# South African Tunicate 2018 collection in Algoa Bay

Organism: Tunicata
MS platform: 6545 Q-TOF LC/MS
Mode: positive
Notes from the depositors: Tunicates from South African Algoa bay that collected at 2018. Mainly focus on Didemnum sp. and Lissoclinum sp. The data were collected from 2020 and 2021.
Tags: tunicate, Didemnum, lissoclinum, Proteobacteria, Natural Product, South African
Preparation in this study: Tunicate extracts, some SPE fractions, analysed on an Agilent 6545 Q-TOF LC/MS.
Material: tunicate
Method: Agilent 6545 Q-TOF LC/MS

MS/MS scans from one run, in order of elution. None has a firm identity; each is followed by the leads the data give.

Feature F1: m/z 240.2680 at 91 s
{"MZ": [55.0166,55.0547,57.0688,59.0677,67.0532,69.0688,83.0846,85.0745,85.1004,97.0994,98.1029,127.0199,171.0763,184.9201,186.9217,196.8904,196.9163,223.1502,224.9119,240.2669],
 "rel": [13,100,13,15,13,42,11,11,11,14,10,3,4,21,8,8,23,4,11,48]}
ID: Tentative composition C16H34N+.

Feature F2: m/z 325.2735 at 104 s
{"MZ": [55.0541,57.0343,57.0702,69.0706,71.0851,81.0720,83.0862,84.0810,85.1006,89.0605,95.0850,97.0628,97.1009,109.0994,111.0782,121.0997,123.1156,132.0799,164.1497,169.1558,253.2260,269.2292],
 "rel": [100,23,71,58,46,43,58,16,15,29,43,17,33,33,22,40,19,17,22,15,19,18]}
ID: Low-mass fragments fit 97.1009 C7H13+, 95.0850 C7H11+, 89.0605 C4H9O2+, 85.1006 C6H13+, 84.0810 C5H10N+, 83.0862 C6H11+, 71.0851 C5H11+, 69.0706 C5H9+, 57.0702 C4H9+, 57.0343 C3H5O+, 55.0541 C4H7+. Possible markers: 89.0605 (polyethylene glycol unit), 84.0810 (lysine or pipecolate immonium). No confident formula. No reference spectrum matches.

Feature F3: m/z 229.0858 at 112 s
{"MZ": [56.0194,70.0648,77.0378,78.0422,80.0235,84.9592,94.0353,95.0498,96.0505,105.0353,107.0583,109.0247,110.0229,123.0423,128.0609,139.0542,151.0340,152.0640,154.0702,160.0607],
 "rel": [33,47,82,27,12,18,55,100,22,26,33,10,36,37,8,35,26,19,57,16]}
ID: Low-mass fragments fit 95.0498 C6H7O+, 80.0235 C3H2N3+, 77.0378 C6H5+, 70.0648 C4H8N+. Possible markers: 70.0648 (proline immonium). No confident formula. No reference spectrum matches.

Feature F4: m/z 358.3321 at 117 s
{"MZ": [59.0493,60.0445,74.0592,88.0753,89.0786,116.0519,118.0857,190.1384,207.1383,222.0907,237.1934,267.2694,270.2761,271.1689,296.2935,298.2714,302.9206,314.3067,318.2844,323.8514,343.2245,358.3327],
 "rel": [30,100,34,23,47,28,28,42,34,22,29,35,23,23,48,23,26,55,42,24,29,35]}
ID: Tentative composition C21H44NO3+. Much of the strong signal is not assigned to this ion.

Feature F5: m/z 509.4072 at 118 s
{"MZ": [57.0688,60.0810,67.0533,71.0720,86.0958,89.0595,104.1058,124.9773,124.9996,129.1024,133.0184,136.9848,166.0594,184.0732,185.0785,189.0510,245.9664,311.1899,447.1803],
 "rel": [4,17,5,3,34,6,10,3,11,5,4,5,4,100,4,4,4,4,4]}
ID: Tentative composition C26H58N2O5P+. This ion alone may not settle the call. (p = 0.69).
Peak assignments: 60.0810 = C3H10N+; 67.0533 = C5H7+; 86.0958 = C5H12N+; 124.9996 = C2H6O4P+; 129.1024 = C6H13N2O+

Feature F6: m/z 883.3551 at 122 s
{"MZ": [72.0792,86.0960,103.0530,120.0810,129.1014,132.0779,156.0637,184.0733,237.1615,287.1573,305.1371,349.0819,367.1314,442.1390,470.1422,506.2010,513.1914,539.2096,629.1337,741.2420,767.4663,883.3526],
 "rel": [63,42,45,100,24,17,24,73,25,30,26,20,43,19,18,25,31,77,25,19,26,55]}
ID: Low-mass fragments fit 120.0810 C8H10N+, 86.0960 C5H12N+. Possible markers: 120.0810 (phenylalanine immonium). No confident formula. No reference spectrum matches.

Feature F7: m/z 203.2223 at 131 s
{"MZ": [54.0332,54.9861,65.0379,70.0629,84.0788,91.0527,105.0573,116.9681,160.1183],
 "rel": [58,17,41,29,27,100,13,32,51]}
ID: No confident formula. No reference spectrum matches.

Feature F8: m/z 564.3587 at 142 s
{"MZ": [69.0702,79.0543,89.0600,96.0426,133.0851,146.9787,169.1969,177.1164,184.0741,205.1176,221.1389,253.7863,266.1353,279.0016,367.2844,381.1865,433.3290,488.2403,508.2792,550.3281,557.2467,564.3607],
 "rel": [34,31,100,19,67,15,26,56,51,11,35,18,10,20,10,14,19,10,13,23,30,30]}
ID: Low-mass fragments fit 89.0600 C4H9O2+, 79.0543 C6H7+, 69.0702 C5H9+. Possible markers: 89.0600 (polyethylene glycol unit). No confident formula. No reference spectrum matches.

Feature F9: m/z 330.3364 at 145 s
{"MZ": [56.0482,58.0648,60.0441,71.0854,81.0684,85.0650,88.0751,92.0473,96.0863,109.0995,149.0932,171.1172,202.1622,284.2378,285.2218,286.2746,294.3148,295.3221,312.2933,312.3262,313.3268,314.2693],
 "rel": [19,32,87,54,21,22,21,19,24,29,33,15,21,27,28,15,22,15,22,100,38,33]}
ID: Composition C20H44NO2+; not identified further.

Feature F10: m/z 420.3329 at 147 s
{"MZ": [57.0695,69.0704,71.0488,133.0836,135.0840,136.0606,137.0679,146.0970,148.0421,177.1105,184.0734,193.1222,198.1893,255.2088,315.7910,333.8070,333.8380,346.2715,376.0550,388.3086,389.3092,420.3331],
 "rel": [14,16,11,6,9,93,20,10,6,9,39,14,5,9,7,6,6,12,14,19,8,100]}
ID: Low-mass fragments fit 146.0970 C10H12N+, 69.0704 C5H9+, 57.0695 C4H9+. No confident formula. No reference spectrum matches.

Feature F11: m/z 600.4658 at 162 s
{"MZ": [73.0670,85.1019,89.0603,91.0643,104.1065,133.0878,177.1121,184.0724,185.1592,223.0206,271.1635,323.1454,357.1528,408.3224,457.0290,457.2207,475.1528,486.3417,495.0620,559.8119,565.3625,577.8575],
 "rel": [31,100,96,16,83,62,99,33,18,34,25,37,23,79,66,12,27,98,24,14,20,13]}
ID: Low-mass fragments fit 104.1065 C5H14NO+, 89.0603 C4H9O2+, 85.1019 C6H13+. Possible markers: 104.1065 (choline), 89.0603 (polyethylene glycol unit). No confident formula. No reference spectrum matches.

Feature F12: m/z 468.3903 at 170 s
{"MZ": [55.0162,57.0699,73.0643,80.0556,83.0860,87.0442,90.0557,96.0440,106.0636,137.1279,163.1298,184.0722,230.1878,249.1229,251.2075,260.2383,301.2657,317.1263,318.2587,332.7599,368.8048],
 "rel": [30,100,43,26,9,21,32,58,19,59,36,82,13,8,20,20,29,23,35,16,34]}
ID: Low-mass fragments fit 90.0557 C3H8NO2+, 87.0442 C4H7O2+, 83.0860 C6H11+, 57.0699 C4H9+. No confident formula. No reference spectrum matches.

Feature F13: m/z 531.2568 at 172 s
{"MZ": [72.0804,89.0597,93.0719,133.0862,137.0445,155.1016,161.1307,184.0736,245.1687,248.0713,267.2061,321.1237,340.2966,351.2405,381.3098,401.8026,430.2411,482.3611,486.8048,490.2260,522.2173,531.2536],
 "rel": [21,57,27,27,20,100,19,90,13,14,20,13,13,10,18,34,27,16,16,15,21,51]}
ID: Low-mass fragments fit 133.0862 C6H13O3+, 89.0597 C4H9O2+, 72.0804 C4H10N+. Possible markers: 133.0862 (polyethylene glycol unit), 89.0597 (polyethylene glycol unit). No confident formula. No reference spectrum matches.

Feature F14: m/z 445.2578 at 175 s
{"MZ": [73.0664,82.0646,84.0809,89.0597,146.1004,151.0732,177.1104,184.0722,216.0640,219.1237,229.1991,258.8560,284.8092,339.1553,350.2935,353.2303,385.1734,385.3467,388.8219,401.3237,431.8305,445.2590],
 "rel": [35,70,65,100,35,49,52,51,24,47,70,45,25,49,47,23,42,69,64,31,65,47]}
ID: Low-mass fragments fit 89.0597 C4H9O2+, 84.0809 C5H10N+, 82.0646 C5H8N+. Possible markers: 89.0597 (polyethylene glycol unit), 84.0809 (lysine or pipecolate immonium). No confident formula. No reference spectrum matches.

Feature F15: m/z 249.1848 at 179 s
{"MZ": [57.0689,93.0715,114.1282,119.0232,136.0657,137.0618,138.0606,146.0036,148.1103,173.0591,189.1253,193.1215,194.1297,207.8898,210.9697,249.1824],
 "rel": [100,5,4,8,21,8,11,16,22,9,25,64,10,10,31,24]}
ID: [M+H]+ of C16H24O2; best candidate, uncertain: 3',5'-Bis(tert-butyl)-4'-hydroxyacetophenone, CC(=O)c1cc(C(C)(C)C)c(O)c(C(C)(C)C)c1. (p = 0.57).
Peak assignments: 57.0689 = C4H9+; 193.1215 = C12H17O2+ (loss of C4H8); 194.1297 = C12H18O2+•; 249.1824 = precursor
Possible structures for C16H24O2 [M+H]+ (probability): 3',5'-Bis(tert-butyl)-4'-hydroxyacetophenone, CC(=O)c1cc(C(C)(C)C)c(O)c(C(C)(C)C)c1: 57%; something else: 43%
